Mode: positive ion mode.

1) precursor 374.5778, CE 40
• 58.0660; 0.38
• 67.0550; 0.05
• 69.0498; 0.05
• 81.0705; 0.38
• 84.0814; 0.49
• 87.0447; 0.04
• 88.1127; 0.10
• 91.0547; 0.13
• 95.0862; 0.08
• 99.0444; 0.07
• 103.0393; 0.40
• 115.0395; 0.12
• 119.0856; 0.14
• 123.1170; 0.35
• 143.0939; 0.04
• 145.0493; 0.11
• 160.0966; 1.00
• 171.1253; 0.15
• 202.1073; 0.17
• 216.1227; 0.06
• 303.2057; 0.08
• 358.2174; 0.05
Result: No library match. No confident formula. By mass alone: 103.0393 C4H7O3+, 84.0814 C5H10N+, 81.0705 C6H9+. The spectrum may be mixed. Eluted at 0.7 min.

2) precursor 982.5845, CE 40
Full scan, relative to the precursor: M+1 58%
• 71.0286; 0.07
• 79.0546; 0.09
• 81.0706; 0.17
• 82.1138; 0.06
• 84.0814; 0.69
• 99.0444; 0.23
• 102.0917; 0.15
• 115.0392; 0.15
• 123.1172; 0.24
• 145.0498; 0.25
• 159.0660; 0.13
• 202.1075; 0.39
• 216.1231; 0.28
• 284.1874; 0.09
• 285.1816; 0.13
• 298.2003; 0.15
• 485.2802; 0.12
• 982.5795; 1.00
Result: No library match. No confident formula. By mass alone: 123.1172 C9H15+, 84.0814 C5H10N+, 81.0706 C6H9+. Eluted at 0.7 min.

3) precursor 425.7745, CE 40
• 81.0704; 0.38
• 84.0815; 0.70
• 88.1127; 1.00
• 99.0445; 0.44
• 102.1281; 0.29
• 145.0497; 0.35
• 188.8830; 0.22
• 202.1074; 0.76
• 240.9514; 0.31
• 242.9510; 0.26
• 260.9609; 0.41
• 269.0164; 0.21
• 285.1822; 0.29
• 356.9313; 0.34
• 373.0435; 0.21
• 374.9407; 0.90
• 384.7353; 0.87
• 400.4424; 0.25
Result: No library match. No confident formula. By mass alone: 99.0445 C5H7O2+, 88.1127 C5H14N+, 84.0815 C5H10N+. The spectrum may be mixed. Eluted at 0.7 min.

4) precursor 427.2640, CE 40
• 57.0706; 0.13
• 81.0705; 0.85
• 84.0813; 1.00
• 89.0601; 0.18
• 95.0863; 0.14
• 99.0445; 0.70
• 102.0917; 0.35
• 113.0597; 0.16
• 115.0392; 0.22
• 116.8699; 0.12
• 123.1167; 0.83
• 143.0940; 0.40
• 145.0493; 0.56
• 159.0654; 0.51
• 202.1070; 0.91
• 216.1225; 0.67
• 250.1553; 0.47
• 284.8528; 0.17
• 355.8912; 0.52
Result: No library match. No confident formula. By mass alone: 123.1167 C9H15+, 84.0813 C5H10N+, 81.0705 C6H9+. The spectrum may be mixed. Eluted at 0.9 min.

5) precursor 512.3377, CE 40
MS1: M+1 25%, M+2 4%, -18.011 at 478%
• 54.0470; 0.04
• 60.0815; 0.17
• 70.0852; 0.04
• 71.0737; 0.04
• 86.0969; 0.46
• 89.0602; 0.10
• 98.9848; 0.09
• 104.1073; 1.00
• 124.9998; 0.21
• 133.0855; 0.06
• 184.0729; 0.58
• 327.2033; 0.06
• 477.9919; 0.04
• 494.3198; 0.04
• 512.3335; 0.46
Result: Assigned ions: 184.0729 C5H15NO4P+, 104.1073 C5H14NO+. A weak lead: LPC 16:0;O, C24H50NO8P, [M+H]+. (p = 0.96). Eluted at 1.0 min.

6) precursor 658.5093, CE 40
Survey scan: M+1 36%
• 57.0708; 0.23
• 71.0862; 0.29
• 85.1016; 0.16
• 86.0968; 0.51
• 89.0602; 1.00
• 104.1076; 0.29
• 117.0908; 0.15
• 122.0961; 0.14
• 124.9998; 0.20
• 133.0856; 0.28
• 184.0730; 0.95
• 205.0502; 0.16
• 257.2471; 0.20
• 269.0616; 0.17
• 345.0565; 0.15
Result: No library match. No confident formula. By mass alone: 104.1076 C5H14NO+, 89.0602 C4H9O2+, 86.0968 C5H12N+. Eluted at 1.3 min.

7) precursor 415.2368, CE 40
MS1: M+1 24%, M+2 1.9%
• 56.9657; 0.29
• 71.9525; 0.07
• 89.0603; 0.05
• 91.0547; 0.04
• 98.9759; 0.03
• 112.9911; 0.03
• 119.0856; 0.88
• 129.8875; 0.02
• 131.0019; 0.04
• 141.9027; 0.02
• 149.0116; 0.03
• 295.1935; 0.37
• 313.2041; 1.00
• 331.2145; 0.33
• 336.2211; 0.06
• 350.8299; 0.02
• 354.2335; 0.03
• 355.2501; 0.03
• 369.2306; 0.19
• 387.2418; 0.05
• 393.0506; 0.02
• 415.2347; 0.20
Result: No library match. Ranked ion formulas (unconfirmed): C19H35N4O4S+ (score 0.15, explains 72%). By mass alone: 119.0856 C9H11+. Eluted at 2.0 min.

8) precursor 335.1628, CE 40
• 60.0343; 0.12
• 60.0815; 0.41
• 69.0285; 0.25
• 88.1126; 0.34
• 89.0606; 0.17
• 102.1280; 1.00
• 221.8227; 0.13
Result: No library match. Ranked ion formulas (unconfirmed): C14H27N2O5S+ (score 0.22, explains 69%). By mass alone: 102.1280 C6H16N+, 88.1126 C5H14N+, 60.0815 C3H10N+. The spectrum may be mixed. Eluted at 3.5 min.

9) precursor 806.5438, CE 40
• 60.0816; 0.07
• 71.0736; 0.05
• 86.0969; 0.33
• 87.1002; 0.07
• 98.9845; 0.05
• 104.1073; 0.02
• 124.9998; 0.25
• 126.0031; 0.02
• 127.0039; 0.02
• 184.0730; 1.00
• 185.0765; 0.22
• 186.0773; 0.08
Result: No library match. No confident formula. By mass alone: 86.0969 C5H12N+, 60.0816 C3H10N+. The spectrum may be mixed. Eluted at 5.1 min.

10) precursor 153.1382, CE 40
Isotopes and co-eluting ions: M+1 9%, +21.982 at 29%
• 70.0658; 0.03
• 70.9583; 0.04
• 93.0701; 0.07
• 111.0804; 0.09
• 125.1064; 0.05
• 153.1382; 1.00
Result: Assigned ions: 93.0701 C7H9+, 70.0658 C4H8N+. Composition C9H17N2+; not identified further. Eluted at 5.5 min.

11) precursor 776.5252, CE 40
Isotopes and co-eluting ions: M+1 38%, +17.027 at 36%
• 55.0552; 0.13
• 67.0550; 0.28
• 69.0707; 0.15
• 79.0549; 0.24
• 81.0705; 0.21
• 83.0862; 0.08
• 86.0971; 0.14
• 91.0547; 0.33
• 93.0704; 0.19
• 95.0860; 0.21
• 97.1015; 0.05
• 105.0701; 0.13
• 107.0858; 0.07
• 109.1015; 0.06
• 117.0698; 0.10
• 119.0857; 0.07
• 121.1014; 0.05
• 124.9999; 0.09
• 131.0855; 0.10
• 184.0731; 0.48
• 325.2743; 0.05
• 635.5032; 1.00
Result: Peaks explained: 184.0731 C5H15NO4P+, 91.0547 C7H7+. Composition C44H75NO8P+; not identified further. Likely class: Glycerophospholipids. (p = 1.00). Eluted at 6.0 min.

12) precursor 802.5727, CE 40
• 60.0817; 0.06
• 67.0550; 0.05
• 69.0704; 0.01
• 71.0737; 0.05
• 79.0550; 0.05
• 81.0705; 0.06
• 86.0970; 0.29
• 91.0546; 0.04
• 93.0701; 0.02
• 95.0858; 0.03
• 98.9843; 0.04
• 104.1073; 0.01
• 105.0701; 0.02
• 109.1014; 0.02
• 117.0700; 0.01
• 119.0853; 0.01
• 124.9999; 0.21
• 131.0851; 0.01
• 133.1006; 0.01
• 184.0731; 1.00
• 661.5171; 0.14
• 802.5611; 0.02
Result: Ion formula probably C47H81NO7P+. Another ion of the same compound would help confirm this. (p = 0.87). Eluted at 6.4 min.

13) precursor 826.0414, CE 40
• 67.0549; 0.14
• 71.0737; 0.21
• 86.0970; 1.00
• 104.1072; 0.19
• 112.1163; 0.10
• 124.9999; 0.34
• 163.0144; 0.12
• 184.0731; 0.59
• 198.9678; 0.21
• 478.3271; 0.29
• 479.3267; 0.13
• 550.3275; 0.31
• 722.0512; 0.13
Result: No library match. No confident formula. By mass alone: 104.1072 C5H14NO+, 86.0970 C5H12N+, 67.0549 C5H7+. Eluted at 6.4 min.

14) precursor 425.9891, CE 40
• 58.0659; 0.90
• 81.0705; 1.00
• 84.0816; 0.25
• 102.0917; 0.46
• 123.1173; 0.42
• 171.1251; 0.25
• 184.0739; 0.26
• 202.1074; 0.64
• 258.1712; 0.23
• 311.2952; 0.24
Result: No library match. No confident formula. By mass alone: 123.1173 C9H15+, 81.0705 C6H9+, 58.0659 C3H8N+. Eluted at 6.5 min.

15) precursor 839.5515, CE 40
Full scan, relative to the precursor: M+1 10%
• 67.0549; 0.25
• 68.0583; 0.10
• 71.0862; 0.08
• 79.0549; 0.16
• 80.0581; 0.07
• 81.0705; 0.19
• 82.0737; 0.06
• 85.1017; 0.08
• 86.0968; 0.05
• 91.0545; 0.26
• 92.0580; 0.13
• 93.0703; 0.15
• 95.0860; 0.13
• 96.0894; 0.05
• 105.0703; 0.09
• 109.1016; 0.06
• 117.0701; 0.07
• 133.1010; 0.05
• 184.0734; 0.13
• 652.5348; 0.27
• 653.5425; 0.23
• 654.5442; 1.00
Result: Composition C48H81NaO8P+; not identified further. Another ion of the same compound would help confirm this. (p = 0.96). Eluted at 6.7 min.

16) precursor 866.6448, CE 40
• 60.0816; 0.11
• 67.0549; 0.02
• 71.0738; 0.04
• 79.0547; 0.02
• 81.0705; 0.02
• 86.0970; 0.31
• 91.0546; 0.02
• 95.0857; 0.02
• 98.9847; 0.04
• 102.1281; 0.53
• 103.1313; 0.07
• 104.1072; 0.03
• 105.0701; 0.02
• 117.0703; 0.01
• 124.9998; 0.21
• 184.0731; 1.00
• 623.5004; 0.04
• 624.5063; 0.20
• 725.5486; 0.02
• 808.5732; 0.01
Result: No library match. No confident formula. By mass alone: 102.1281 C6H16N+, 86.0970 C5H12N+, 60.0816 C3H10N+. Eluted at 6.9 min.

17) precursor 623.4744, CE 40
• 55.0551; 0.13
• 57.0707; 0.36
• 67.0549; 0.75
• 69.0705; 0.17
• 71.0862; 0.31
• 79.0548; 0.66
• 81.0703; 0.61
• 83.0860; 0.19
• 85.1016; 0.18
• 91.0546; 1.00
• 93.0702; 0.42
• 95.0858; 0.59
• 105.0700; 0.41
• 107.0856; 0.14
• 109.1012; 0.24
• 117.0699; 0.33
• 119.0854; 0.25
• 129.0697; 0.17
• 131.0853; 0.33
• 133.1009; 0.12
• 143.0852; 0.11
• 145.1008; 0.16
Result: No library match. No confident formula. By mass alone: 91.0546 C7H7+, 79.0548 C6H7+, 67.0549 C5H7+. The spectrum may be mixed. Eluted at 6.9 min.

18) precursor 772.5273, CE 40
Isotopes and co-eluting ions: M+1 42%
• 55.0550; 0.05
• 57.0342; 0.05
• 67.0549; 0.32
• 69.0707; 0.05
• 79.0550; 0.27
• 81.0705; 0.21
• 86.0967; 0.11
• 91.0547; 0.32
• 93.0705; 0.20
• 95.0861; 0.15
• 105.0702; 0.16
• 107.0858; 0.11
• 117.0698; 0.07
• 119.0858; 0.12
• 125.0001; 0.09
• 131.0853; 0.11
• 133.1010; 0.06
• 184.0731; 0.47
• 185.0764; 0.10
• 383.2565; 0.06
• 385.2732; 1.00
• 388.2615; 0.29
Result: Ion C45H75NO7P+, likely [M+H]+ of C45H74NO7P; structure open. Likely class: Glycerophospholipids. A better scan would help confirm this. (p = 0.86). Eluted at 6.9 min.

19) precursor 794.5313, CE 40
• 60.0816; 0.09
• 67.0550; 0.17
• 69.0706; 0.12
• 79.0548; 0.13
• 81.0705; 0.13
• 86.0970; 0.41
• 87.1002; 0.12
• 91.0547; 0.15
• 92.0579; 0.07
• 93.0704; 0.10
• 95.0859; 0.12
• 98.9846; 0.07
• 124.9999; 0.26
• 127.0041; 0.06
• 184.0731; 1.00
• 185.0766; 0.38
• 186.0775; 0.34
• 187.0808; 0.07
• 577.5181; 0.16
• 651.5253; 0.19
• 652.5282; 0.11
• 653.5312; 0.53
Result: Assigned ions: 653.5312 C39H74O5P+, 186.0775 C8H12NO4+, 184.0731 C5H15NO4P+, 86.0970 C5H12N+. Ion C44H77NO9P+, likely [M+H]+ of C44H76NO9P; structure open. (p = 0.74) The spectrum may be mixed. Eluted at 7.0 min.

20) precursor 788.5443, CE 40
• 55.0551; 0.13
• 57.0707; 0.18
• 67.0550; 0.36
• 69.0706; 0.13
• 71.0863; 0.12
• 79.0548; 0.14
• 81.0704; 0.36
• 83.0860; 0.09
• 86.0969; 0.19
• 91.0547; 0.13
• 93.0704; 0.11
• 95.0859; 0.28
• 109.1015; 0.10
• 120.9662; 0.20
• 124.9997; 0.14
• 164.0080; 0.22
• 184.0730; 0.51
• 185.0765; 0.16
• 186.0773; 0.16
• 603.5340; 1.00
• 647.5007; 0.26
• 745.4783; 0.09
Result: Main product ions: 603.5340 C39H71O4+, 184.0730 C5H15NO4P+. Ion C42H79NO10P+, likely [M+H]+ of C42H78NO10P; structure open. Likely class: Glycerophospholipids. (p = 0.95) The spectrum may be mixed. Eluted at 7.5 min.

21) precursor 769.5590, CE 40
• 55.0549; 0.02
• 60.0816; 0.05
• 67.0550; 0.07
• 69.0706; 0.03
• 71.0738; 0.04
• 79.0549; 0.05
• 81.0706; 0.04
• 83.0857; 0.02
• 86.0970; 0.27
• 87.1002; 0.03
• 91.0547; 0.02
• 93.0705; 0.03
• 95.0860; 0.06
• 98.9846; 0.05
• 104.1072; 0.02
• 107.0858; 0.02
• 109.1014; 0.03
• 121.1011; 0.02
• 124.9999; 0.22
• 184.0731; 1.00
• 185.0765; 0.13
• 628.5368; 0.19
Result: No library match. No confident formula. By mass alone: 95.0860 C7H11+, 86.0970 C5H12N+, 67.0550 C5H7+. The spectrum may be mixed. Eluted at 8.4 min.

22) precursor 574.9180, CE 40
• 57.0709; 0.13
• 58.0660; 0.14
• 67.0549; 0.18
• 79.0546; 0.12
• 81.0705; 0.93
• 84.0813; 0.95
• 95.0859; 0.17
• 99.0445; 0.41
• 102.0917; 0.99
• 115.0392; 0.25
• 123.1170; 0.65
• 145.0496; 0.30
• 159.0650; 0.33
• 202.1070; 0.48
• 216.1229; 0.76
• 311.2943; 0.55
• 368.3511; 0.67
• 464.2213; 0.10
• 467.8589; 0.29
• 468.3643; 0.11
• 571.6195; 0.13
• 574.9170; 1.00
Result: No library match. No confident formula. By mass alone: 123.1170 C9H15+, 84.0813 C5H10N+, 81.0705 C6H9+. Eluted at 8.5 min.

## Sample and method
Source: Mus musculus
Acquired on: Thermo Q Exactive Plus Orbitrap
Method: positive ion mode, reversed phase C18
Material: heart
Genotype: Fgf21 floxed control (wild type)
Treatment: transverse aortic constriction
Time: 2 weeks post-surgery
Sample: sample source: Heart
Data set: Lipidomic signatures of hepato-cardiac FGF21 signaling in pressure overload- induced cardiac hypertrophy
